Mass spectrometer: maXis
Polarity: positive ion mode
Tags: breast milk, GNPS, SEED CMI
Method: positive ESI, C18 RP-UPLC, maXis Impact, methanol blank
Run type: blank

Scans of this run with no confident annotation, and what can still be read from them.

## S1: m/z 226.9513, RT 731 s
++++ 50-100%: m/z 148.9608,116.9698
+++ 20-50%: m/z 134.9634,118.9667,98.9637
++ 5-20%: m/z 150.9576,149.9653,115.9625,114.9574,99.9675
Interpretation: Reads as inorganic or metal-containing ion.

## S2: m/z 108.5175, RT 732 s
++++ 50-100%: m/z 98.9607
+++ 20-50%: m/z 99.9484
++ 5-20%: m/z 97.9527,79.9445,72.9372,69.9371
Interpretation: Reads as inorganic or metal-containing ion.

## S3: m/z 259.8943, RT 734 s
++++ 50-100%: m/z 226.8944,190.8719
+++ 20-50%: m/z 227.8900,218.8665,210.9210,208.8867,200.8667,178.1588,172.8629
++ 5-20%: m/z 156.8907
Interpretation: Reads as inorganic or metal-containing ion.

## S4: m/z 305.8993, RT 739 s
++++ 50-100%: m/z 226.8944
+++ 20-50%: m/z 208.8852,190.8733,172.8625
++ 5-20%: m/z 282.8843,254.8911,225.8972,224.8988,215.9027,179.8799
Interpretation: Reads as inorganic or metal-containing ion.

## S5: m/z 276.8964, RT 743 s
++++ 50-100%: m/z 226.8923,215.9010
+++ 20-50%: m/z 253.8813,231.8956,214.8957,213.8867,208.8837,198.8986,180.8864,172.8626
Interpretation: Reads as inorganic or metal-containing ion.

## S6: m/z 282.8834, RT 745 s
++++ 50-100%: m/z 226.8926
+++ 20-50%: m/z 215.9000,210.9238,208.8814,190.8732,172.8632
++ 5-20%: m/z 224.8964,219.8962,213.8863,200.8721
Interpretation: Reads as inorganic or metal-containing ion.

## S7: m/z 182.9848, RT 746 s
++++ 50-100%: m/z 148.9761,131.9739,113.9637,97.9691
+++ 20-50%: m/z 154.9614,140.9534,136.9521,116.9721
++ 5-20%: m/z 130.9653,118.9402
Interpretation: Reads as inorganic or metal-containing ion.

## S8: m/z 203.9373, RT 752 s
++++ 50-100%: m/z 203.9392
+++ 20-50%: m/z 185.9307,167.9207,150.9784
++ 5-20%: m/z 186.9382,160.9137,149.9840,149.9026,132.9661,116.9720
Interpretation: Reads as inorganic or metal-containing ion.
